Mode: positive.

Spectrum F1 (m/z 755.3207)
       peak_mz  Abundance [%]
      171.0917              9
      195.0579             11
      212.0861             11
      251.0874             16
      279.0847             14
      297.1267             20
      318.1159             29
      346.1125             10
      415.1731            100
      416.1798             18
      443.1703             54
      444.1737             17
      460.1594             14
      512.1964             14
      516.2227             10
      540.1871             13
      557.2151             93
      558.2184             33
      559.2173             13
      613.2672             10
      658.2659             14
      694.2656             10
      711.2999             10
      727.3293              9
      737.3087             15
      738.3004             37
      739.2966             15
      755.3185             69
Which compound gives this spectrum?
Mass differences fit H2O to 737.3087. By mass alone: 171.0917 C11H11N2+. Observed at 0.3 min.

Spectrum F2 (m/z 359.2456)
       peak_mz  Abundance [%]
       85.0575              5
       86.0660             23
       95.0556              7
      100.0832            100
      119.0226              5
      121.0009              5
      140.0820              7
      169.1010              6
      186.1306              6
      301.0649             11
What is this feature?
By mass alone: 169.1010 C13H13+, 140.0820 C6H10N3O+. Observed at 0.3 min.

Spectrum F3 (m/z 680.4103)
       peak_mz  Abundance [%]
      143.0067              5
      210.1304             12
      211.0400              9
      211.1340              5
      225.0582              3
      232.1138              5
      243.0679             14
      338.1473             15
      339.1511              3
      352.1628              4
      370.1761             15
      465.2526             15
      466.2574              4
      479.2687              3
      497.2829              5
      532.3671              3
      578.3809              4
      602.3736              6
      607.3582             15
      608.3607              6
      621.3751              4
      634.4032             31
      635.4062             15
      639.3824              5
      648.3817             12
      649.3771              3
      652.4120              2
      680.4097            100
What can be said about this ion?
Mass differences fit CH4O to 648.3817, CH2O2 to 634.4032. Observed at 2.2 min.

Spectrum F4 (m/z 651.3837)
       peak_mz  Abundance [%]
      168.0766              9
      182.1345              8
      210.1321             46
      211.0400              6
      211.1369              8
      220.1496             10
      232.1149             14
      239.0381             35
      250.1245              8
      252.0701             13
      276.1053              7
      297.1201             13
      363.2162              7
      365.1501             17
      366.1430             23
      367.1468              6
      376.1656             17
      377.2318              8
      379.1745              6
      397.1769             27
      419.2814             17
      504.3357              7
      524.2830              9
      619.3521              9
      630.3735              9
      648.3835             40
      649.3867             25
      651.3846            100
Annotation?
By mass alone: 168.0766 C7H10N3O2+. Observed at 3.0 min.

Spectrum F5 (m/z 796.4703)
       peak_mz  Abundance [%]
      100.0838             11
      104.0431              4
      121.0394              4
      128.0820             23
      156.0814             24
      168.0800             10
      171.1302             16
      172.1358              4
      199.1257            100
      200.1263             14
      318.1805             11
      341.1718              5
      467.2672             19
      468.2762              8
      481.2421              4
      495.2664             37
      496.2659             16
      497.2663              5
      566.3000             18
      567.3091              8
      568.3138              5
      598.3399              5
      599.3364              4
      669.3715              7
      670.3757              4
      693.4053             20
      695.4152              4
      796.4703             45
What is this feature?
By mass alone: 156.0814 C11H10N+, 128.0820 C5H10N3O+. Observed at 3.8 min.

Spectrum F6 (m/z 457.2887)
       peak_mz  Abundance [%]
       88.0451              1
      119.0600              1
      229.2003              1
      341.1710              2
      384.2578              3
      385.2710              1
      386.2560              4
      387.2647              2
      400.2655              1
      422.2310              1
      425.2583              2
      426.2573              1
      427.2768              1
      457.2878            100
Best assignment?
Mass differences fit CH2O to 427.2768. By mass alone: 119.0600 C7H7N2+. Observed at 3.9 min.

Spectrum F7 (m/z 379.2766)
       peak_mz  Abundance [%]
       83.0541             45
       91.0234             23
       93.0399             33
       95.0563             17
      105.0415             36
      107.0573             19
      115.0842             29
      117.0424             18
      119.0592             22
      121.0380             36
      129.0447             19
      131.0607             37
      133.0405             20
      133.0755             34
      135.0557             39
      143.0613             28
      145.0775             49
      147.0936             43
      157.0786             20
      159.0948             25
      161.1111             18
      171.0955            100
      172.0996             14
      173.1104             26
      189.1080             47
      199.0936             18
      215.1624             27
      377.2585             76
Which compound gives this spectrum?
By mass alone: 133.0755 C8H9N2+, 131.0607 C8H7N2+, 129.0447 C8H5N2+. Observed at 4.3 min.

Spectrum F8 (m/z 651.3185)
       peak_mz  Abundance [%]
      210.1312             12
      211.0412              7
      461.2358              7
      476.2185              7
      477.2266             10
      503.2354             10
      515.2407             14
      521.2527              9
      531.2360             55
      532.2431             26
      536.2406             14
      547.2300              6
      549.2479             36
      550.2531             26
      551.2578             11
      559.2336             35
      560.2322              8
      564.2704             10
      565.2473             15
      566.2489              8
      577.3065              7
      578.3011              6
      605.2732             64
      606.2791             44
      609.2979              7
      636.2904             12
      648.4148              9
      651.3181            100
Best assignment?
Ion C38H43N4O6+, likely [M+H]+ of C38H42N4O6; structure open. Class: Tetrapyrroles and derivatives. Observed at 5.2 min.
Peak formulas, by exact mass: 461.2358: C32H31NO2+•; 476.2185: C27H30N3O5+; 477.2266: C29H33O6+; 503.2354: C36H29N3+•; 515.2407: C30H33N3O5+•; 531.2360: C30H33N3O6+•; 532.2431: C30H34N3O6+; 536.2406: C32H32N4O4+•; 549.2479: C33H33N4O4+; 559.2336: C36H33NO5+•; 560.2322: C35H32N2O5+•; 577.3065: C37H41N2O4+ (loss of CH2N2O2); 578.3011: C36H40N3O4+ (loss of C2H3NO2); 609.2979: C37H41N2O6+ (loss of CH2N2); 651.3181: C38H43N4O6+ (precursor)

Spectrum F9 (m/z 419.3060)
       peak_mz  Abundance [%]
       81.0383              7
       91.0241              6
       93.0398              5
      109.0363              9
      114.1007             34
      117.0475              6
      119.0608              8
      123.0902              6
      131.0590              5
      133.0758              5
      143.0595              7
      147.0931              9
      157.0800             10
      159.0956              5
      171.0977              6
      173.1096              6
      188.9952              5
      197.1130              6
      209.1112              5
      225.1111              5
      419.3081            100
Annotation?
By mass alone: 133.0758 C8H9N2+, 119.0608 C7H7N2+. Observed at 5.3 min.

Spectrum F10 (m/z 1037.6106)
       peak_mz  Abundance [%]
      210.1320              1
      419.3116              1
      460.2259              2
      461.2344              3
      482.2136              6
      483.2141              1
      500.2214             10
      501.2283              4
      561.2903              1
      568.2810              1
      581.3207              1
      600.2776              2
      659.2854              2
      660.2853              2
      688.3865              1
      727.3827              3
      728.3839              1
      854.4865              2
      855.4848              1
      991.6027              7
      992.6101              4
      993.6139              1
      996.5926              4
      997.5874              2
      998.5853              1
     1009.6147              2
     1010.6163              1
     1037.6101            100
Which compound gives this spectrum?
Mass differences fit CO to 1009.6147, CH2O2 to 991.6027. Observed at 5.5 min.

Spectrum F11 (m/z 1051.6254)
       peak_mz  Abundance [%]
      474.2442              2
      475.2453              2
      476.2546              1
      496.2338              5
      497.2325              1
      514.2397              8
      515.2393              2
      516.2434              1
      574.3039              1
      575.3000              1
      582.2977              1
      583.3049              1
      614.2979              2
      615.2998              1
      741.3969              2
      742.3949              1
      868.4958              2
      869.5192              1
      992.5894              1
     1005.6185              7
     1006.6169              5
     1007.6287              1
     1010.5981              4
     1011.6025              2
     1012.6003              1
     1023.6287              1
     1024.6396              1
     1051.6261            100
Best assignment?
Mass differences fit CO to 1023.6287, CH2O2 to 1005.6185. Observed at 5.6 min.

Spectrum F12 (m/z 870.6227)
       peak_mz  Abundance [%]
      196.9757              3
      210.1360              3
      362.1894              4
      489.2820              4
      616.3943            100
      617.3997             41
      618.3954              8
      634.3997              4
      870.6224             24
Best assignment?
Tentatively the lipid PS 40:0 (C46H90NO10P, [M+Na]+). Observed at 7.5 min.
Peak formulas, by exact mass: 616.3943: C30H60NNaO8P+; 870.6224: C46H90NNaO10P+ (precursor)

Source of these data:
Sample origin: Moorena bouillonii
MS platform: impact HD
Setting: Palmyra Atoll
Material: cyanobacterial biomass
Extract: dichloromethane-methanol (2:1)
Latitude and longitude as deposited: 5.88 N, 162.10 W
Shrimp association: shrimp
Data set: Moorena bouillonii extracts
